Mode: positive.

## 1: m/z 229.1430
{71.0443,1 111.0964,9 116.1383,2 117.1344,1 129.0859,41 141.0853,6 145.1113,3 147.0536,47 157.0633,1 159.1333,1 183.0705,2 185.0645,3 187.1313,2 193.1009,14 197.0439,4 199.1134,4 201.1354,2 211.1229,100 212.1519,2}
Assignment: Composition C12H21O4+; not identified further. A better scan would help confirm this. Some main peaks are unassigned, so the spectrum may be mixed. Observed at 8.6 min.

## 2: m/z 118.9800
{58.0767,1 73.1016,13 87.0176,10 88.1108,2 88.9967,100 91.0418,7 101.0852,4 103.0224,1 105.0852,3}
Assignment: Reads as inorganic or metal-containing ion. A better scan would help confirm this. (p = 0.78). Observed at 8.6 min.

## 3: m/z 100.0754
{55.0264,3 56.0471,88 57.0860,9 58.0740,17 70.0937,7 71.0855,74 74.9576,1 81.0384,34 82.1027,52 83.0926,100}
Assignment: Ion formula probably C5H10NO+. A better scan would help confirm this. Some main peaks are unassigned, so the spectrum may be mixed. Observed at 8.6 min.

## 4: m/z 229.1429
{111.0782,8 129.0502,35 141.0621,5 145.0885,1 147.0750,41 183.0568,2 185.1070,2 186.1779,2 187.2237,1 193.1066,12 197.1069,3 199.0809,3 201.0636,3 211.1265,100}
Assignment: Ion formula probably C12H21O4+. A better scan would help confirm this. Some main peaks are unassigned, so the spectrum may be mixed. Observed at 8.6 min.

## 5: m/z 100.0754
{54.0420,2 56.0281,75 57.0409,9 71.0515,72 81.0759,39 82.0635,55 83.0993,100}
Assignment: Ion formula probably C5H10NO+. A better scan would help confirm this. Some main peaks are unassigned, so the spectrum may be mixed. Observed at 8.6 min.

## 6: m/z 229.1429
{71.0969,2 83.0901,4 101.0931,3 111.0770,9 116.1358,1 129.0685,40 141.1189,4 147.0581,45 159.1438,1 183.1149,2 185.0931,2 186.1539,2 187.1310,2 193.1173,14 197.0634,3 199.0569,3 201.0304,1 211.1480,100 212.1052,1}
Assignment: Composition C12H21O4+; not identified further. A better scan would help confirm this. Some main peaks are unassigned, so the spectrum may be mixed. Observed at 8.7 min.

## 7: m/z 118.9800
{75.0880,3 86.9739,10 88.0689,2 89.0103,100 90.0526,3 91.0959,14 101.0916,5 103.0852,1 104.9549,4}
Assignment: Reads as inorganic or metal-containing ion. A better scan would help confirm this. (p = 0.78). Observed at 8.7 min.

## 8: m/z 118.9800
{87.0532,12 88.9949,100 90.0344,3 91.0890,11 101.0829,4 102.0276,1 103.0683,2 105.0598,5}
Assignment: Reads as inorganic or metal-containing ion. A better scan would help confirm this. (p = 0.78). Observed at 8.7 min.

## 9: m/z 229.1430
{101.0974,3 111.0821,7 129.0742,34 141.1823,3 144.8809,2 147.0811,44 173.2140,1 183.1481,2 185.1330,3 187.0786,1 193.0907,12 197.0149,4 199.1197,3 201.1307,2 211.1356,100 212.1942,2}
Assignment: Ion formula probably C12H21O4+. A better scan would help confirm this. Observed at 8.7 min.

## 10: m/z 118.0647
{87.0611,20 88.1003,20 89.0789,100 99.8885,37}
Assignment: Ion formula probably C8H8N+. A better scan would help confirm this. Some main peaks are unassigned, so the spectrum may be mixed. Observed at 8.8 min.

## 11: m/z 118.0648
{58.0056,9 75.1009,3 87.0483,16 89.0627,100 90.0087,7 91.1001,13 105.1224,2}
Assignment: Ion formula probably C8H8N+. A better scan would help confirm this. Some main peaks are unassigned, so the spectrum may be mixed. Observed at 8.9 min.

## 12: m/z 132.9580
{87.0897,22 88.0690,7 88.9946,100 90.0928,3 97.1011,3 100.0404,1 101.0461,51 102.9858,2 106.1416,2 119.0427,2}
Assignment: Reads as inorganic or metal-containing ion. A better scan would help confirm this. (p = 0.56). Observed at 9.0 min.

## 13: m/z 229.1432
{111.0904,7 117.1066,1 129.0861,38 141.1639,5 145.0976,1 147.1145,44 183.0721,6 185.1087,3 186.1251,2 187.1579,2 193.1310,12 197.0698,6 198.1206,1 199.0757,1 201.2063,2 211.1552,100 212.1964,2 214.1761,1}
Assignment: Ion formula probably C12H21O4+. A better scan would help confirm this. Some main peaks are unassigned, so the spectrum may be mixed. Observed at 9.0 min.

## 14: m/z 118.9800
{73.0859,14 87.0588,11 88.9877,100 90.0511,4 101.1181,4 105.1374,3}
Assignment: Reads as inorganic or metal-containing ion. A better scan would help confirm this. (p = 0.78). Observed at 9.0 min.

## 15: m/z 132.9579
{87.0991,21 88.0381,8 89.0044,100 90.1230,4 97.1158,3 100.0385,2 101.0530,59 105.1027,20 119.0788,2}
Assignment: Reads as inorganic or metal-containing ion. A better scan would help confirm this. (p = 0.53). Observed at 9.0 min.

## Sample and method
Sample origin: Homo sapiens
Mass spectrometer: LTQ Orbitrap Velos (Thermo Scientific)
Material: maternal plasma
Dataset: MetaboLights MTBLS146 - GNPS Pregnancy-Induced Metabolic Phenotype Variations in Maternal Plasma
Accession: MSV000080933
